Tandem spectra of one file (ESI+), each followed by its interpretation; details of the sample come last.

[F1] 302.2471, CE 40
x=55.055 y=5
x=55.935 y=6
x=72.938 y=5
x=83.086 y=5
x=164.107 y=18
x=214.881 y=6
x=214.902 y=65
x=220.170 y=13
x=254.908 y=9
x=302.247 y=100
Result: Tentative composition C20H32NO+. A better scan would help confirm this. Elutes at 2.4 min.

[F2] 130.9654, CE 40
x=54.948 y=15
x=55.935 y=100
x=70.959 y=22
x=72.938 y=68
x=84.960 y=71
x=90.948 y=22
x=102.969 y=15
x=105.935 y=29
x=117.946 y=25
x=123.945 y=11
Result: Likely inorganic or metal-containing ion. Estimated probability 0.80. The spectrum may be mixed. Elutes at 2.3 min.

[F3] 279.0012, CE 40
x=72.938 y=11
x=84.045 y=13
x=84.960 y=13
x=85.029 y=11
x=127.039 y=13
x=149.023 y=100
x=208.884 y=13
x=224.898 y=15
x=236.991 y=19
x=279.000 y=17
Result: Small ions: 85.029 C4H5O2+, 84.045 C4H6NO+. The spectrum may be mixed. Elutes at 2.4 min.

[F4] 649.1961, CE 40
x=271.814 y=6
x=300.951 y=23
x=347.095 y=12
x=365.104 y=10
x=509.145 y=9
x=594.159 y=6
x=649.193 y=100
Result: The ion is C25H38NaO18+. A better scan would help confirm this. Elutes at 2.3 min.

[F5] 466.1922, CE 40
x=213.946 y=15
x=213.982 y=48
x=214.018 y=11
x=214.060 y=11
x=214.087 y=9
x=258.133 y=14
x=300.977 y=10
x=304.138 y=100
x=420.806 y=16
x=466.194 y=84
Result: No annotation. Elutes at 2.3 min.

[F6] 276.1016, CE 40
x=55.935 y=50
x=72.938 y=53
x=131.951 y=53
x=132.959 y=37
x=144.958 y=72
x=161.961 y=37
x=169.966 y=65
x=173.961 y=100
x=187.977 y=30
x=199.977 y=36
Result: Probably not a sample metabolite as such: iron adduct ion, FeC12H23NONa+. Estimated probability 0.92. The spectrum may be mixed. Elutes at 2.3 min.

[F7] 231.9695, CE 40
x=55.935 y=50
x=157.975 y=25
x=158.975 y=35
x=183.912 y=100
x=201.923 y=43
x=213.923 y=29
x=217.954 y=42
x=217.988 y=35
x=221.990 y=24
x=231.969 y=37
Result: Likely inorganic or metal-containing ion. Estimated probability 0.80. The spectrum may be mixed. Elutes at 2.3 min.

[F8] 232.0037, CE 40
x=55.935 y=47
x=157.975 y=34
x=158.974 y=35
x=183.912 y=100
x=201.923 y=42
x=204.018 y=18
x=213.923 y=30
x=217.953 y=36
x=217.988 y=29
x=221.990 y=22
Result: Likely inorganic or metal-containing ion. Estimated probability 0.80. The spectrum may be mixed. Elutes at 2.3 min.

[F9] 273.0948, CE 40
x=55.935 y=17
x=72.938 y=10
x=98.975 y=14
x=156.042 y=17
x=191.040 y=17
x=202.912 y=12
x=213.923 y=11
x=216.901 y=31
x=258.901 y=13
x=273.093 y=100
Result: No confident match or formula. The spectrum may be mixed. Elutes at 2.3 min.

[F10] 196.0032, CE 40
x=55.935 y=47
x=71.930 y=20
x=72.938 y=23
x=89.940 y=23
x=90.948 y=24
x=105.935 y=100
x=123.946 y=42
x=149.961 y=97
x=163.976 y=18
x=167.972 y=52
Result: Likely inorganic or metal-containing ion. Estimated probability 0.80. Elutes at 2.4 min.

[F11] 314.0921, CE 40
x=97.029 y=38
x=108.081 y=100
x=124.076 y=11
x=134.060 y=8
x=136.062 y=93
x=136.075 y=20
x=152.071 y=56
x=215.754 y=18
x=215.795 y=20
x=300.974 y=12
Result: Tentative composition C11H16N5O4S+. Estimated probability 0.54. The spectrum may be mixed. Elutes at 2.3 min.
Ranked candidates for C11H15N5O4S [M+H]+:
5'-Deoxy-5'-(methylsulfinyl)adenosine, C[S+]([O-])CC1OC(n2cnc3c(N)ncnc32)C(O)C1O, p=24%
not listed, p=76%

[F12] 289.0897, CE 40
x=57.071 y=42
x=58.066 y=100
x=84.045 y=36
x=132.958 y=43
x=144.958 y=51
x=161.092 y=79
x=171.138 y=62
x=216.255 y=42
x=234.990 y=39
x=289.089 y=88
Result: Small ions: 84.045 C4H6NO+, 58.066 C3H8N+, 57.071 C4H9+. Commonly read as 84.045 (glutamate or glutamine fragment), though other structures fit. The spectrum may be mixed. Elutes at 2.3 min.

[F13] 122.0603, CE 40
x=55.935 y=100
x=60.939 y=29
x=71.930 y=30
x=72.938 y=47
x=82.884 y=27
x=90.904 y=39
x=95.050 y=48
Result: The ion is C7H8NO+. A better scan would help confirm this. Much of the strong signal is not assigned to this ion. The spectrum may be mixed. Elutes at 2.3 min.

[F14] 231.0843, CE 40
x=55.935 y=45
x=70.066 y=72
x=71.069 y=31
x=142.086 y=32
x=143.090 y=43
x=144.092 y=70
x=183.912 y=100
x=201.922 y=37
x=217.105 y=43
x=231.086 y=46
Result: Small ions: 70.066 C4H8N+. Commonly read as 70.066 (proline immonium), though other structures fit. The spectrum may be mixed. Elutes at 2.4 min.

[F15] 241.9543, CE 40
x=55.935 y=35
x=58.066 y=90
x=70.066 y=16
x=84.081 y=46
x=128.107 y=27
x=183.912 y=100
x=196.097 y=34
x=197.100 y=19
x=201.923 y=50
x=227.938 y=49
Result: Probably not a sample metabolite as such: iron adduct ion, FeC4H10O6S+. Estimated probability 0.90. The spectrum may be mixed. Elutes at 2.4 min.

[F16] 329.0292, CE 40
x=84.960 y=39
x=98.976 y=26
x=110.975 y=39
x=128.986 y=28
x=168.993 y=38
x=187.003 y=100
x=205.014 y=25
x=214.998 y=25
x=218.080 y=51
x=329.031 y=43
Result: Probably not a sample metabolite as such: calcium adduct ion, CaC10H13N2O8+. Estimated probability 0.76. Elutes at 2.4 min.

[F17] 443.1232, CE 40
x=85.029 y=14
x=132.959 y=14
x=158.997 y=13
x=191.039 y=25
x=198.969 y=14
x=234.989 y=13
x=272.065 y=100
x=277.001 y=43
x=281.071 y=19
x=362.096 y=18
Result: Formula candidates: C17H23N4O8S+, score 0.31. Losses from the precursor: C6H10O5 to 281.071. Small ions: 85.029 C4H5O2+. Elutes at 2.3 min.

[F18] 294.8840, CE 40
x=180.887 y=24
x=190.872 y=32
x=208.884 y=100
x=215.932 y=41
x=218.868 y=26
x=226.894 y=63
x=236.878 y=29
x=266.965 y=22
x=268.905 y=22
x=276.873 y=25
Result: Likely inorganic or metal-containing ion. Estimated probability 0.80. The spectrum may be mixed. Elutes at 2.4 min.

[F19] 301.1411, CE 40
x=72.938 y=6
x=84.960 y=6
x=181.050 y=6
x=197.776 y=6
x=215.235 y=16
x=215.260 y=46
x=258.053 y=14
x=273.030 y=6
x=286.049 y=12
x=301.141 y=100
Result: Tentative composition C16H22NaO4+. This ion alone may not settle the call. Elutes at 2.3 min.

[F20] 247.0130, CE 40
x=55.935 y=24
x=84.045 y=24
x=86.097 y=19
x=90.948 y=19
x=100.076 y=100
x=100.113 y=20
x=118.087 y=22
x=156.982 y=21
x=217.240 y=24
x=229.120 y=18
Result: Small ions: 84.045 C4H6NO+. Commonly read as 84.045 (glutamate or glutamine fragment), though other structures fit. The spectrum may be mixed. Elutes at 2.4 min.

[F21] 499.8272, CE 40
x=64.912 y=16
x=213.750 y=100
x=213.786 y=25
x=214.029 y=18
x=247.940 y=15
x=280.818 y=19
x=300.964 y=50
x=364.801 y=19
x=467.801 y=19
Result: Likely inorganic or metal-containing ion. Estimated probability 0.65. Elutes at 2.4 min.

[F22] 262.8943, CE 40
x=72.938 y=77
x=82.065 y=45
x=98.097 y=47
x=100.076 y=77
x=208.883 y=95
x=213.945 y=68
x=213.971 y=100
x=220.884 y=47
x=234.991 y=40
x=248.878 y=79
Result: Losses from the precursor: C2H2O to 220.884. The spectrum may be mixed. Elutes at 2.4 min.

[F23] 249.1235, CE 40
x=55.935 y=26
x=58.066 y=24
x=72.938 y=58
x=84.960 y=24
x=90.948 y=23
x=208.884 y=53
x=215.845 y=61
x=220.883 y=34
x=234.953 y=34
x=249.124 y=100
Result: Likely inorganic or metal-containing ion. A better scan would help confirm this. Estimated probability 0.78. The spectrum may be mixed. Elutes at 2.4 min.

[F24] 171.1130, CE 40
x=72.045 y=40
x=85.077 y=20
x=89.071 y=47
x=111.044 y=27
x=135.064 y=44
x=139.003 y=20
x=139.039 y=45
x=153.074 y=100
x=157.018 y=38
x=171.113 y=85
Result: Tentative composition C8H15N2O2+. A better scan would help confirm this. The spectrum may be mixed. Elutes at 2.3 min.

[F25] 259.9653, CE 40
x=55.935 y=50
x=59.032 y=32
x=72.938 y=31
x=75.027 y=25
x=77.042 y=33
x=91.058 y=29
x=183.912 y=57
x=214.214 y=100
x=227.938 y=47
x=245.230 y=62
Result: Probably not a sample metabolite as such: iron adduct ion, FeC4H12O7S+. Estimated probability 0.84. The spectrum may be mixed. Elutes at 2.3 min.

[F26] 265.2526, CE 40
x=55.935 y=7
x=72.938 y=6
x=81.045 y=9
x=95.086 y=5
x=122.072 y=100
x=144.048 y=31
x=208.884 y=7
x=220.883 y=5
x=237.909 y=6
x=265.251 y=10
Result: Tentative composition C18H33O+. This ion alone may not settle the call. The spectrum may be mixed. Elutes at 2.4 min.

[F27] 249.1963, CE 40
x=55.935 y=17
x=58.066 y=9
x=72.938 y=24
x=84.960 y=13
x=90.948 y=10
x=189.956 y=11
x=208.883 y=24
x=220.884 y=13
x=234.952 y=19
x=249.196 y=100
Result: Likely inorganic or metal-containing ion. Estimated probability 0.80. The spectrum may be mixed. Elutes at 2.3 min.

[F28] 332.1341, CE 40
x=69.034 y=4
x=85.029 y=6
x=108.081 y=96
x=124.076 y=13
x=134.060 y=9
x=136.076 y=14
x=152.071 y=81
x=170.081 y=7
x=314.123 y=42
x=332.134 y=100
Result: [M+H]+ of C14H21NO8; a weak lead is Pyridoxine + O-Hex, Cc1ncc(COC2OC(CO)C(O)C(O)C2O)c(CO)c1O or something close to it. Class: Pyridines and derivatives. Estimated probability 0.68. Elutes at 2.4 min.
Ranked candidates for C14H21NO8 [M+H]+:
Pyridoxine + O-Hex, Cc1ncc(COC2OC(CO)C(O)C(O)C2O)c(CO)c1O, p=24%
Cc1ncc(COCC2OC(O)C(O)C(O)C2O)c(CO)c1O, p=6%
Cc1ncc(COC2(CO)OC(CO)C(O)C2O)c(CO)c1O, p=4%
not listed, p=66%

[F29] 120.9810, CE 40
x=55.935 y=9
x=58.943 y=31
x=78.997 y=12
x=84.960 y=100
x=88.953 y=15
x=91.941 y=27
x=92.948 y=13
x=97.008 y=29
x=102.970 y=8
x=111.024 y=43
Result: Likely inorganic or metal-containing ion. Estimated probability 0.80. The spectrum may be mixed. Elutes at 2.4 min.

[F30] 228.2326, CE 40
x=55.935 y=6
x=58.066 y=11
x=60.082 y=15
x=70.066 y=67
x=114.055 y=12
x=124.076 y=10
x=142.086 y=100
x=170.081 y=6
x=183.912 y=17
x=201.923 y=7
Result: Small ions: 70.066 C4H8N+, 60.082 C3H10N+, 58.066 C3H8N+. Commonly read as 70.066 (proline immonium), though other structures fit. The spectrum may be mixed. Elutes at 2.4 min.

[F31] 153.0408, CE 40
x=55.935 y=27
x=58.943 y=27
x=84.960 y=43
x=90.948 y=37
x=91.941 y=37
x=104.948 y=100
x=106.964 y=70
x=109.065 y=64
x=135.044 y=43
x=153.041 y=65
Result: Unknown. The spectrum may be mixed. Elutes at 2.4 min.

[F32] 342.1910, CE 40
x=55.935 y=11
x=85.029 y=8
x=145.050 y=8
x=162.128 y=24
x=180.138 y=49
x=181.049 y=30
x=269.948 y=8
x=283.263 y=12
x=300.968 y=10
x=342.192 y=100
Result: Tentative composition C17H28NO6+. Estimated probability 0.65. Elutes at 2.4 min.

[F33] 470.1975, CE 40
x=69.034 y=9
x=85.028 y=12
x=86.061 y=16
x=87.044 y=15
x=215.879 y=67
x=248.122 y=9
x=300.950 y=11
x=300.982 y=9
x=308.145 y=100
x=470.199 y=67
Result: Losses from the precursor: C6H10O5 to 308.145. Small ions: 87.044 C4H7O2+, 86.061 C4H8NO+, 85.028 C4H5O2+. Elutes at 2.4 min.

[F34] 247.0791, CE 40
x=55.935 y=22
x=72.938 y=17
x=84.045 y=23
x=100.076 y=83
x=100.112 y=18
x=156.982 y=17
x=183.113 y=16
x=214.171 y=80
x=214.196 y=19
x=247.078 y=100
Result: Small ions: 100.076 C5H10NO+, 84.045 C4H6NO+. Commonly read as 84.045 (glutamate or glutamine fragment), though other structures fit. The spectrum may be mixed. Elutes at 2.3 min.

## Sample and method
Sample origin: Triticum aestivum
MS platform: Thermo Q Exactive HF-X Orbitrap
Sample: method: positive polarity, C18; material: grain; extract: 80% methanol; strain: Zhengmai 7698; sample source: wheat grains; cultivar: ZM7698
Dataset: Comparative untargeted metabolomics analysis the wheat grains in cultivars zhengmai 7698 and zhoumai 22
